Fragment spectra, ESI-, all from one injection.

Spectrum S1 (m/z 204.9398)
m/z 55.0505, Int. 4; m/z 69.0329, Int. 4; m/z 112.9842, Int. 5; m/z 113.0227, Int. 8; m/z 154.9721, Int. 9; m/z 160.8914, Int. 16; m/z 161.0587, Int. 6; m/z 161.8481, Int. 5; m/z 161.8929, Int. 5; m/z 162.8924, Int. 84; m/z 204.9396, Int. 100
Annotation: Likely inorganic or metal-containing ion. Confidence 0.80. Retention 28.1 min. Collision energy 21.5.

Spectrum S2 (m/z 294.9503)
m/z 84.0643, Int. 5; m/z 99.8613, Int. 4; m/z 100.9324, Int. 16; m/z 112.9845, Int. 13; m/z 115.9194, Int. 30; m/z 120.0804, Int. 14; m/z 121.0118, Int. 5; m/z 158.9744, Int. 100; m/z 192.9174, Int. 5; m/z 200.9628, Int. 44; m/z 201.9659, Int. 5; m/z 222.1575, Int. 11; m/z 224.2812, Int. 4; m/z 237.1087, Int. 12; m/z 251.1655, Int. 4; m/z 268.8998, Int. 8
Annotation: Likely inorganic or metal-containing ion. Confidence 0.80. Retention 28.1 min. Collision energy 21.5.

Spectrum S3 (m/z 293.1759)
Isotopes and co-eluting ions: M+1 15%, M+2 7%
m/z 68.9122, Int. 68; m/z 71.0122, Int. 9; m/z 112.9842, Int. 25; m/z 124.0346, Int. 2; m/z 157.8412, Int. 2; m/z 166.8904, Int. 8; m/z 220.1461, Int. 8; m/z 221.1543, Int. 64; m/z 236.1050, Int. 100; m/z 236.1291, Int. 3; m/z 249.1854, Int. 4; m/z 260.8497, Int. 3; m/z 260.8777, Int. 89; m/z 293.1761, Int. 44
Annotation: Likely formula C17H26O4 ([M-H]-, ion C17H25O4-). Retention 28.1 min. Collision energy 21.5.

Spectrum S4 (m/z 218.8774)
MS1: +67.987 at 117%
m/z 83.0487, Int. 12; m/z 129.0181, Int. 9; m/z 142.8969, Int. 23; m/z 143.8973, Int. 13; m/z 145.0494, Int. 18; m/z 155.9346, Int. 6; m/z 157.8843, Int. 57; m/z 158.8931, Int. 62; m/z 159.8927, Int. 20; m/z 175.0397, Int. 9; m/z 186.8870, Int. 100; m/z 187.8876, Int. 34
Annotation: Likely inorganic or metal-containing ion. Confidence 0.80. Retention 28.1 min. Collision energy 21.5.

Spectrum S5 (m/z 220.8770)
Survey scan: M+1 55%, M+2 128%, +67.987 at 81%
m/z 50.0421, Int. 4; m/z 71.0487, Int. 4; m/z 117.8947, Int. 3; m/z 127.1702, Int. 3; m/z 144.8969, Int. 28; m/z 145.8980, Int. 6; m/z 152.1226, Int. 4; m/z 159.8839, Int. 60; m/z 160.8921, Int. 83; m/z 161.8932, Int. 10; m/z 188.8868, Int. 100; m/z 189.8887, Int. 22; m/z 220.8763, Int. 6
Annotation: Likely inorganic or metal-containing ion. Confidence 0.80. Retention 28.1 min. Collision energy 21.5.

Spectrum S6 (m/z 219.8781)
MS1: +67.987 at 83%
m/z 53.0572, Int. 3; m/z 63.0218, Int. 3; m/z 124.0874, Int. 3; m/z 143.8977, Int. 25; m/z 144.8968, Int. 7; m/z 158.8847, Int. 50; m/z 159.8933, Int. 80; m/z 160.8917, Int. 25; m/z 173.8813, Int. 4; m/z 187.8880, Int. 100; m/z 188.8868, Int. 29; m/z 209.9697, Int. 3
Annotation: Likely inorganic or metal-containing ion. Confidence 0.80. Retention 28.1 min. Collision energy 21.5.

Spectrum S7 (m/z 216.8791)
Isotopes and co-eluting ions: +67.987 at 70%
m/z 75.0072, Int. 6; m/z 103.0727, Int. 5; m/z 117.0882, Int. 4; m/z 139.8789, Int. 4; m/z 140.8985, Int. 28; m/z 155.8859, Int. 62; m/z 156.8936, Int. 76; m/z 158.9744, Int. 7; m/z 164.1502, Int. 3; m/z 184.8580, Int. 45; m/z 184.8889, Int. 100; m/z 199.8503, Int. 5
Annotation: Likely inorganic or metal-containing ion. Confidence 0.80. Retention 28.1 min. Collision energy 21.5.

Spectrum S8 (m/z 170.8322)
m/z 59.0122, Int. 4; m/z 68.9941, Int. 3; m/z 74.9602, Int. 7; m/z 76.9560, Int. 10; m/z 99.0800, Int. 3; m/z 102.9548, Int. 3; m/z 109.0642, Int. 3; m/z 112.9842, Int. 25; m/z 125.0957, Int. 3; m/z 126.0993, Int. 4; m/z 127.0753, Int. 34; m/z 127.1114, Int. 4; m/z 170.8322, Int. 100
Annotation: Likely inorganic or metal-containing ion. Confidence 0.80. The spectrum may be mixed. Retention 28.1 min. Collision energy 21.5.

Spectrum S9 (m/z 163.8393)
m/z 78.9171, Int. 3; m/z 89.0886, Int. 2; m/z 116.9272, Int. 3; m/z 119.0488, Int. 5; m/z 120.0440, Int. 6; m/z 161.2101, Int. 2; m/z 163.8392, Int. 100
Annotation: Likely inorganic or metal-containing ion. This scan alone may not settle the call. Confidence 0.78. Retention 28.1 min. Collision energy 21.5.

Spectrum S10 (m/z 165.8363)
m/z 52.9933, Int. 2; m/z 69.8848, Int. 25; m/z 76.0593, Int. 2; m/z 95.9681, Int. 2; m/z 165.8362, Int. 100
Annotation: Likely inorganic or metal-containing ion. Confidence 0.65. The spectrum may be mixed. Retention 28.1 min. Collision energy 21.5.

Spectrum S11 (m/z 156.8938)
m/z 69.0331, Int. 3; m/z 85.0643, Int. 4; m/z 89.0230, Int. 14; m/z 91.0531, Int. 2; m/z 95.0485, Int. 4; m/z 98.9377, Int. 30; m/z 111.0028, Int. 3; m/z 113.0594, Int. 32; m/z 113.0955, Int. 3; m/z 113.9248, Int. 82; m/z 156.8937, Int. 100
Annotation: Likely inorganic or metal-containing ion. Confidence 0.80. The spectrum may be mixed. Retention 28.1 min. Collision energy 21.5.

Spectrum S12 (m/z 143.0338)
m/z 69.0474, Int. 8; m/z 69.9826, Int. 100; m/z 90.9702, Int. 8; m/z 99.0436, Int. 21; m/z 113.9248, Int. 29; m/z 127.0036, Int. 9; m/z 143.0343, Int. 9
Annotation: Likely inorganic or metal-containing ion. This scan alone may not settle the call. Confidence 0.78. The spectrum may be mixed. Retention 28.2 min. Collision energy 21.5.

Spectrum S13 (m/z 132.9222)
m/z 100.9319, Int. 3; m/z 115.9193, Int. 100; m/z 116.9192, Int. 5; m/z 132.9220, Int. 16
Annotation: Likely inorganic or metal-containing ion. This scan alone may not settle the call. Confidence 0.78. Retention 28.2 min. Collision energy 21.5.

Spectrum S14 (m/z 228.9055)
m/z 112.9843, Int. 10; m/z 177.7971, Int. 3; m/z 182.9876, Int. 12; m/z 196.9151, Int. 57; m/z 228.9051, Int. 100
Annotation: Likely inorganic or metal-containing ion. Confidence 0.80. The spectrum may be mixed. Retention 28.2 min. Collision energy 21.5.

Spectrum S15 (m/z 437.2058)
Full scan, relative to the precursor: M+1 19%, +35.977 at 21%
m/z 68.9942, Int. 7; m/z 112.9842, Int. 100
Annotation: Tentative composition C23H30N2NaO5-. This ion alone may not settle the call. Retention 28.2 min. Collision energy 21.5.

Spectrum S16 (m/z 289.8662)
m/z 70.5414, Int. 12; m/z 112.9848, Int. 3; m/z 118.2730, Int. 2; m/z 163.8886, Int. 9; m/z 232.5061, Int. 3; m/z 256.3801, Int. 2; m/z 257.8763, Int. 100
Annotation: Likely inorganic or metal-containing ion. This scan alone may not settle the call. Confidence 0.78. Retention 28.2 min. Collision energy 21.5.

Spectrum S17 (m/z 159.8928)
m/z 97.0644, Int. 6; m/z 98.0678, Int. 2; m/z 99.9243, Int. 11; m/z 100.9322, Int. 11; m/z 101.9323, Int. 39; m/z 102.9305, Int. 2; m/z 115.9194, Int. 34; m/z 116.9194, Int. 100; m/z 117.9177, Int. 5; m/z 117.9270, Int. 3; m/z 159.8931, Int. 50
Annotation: Likely inorganic or metal-containing ion. Confidence 0.80. The spectrum may be mixed. Retention 28.2 min. Collision energy 21.5.

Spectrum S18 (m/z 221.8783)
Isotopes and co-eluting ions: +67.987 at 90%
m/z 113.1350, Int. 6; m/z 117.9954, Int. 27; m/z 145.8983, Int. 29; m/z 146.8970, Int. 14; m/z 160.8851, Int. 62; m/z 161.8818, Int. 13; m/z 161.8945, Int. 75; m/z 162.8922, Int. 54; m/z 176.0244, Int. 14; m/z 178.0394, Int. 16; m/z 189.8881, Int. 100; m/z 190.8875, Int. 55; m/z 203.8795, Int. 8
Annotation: Likely inorganic or metal-containing ion. Confidence 0.80. Retention 28.3 min. Collision energy 21.5.

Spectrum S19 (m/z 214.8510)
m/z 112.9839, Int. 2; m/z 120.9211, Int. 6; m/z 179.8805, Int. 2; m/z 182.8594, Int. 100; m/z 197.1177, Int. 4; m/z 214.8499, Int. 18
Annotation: Likely inorganic or metal-containing ion. This scan alone may not settle the call. Confidence 0.78. The spectrum may be mixed. Retention 28.3 min. Collision energy 21.5.

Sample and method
Organism or sample type: Solanum lycopersicum
Acquired on: Thermo Q Exactive Plus Orbitrap
Run details: method: C30 reversed phase, negative mode; strain: Moneymaker; extract: isopropanol/chloroform/methanol lipid extraction; treatment: control (no waterlogging); material: roots; chromatography: Reversed phase; Thermo Accucore C30 (150 x 2.1mm,2.6um)
Project: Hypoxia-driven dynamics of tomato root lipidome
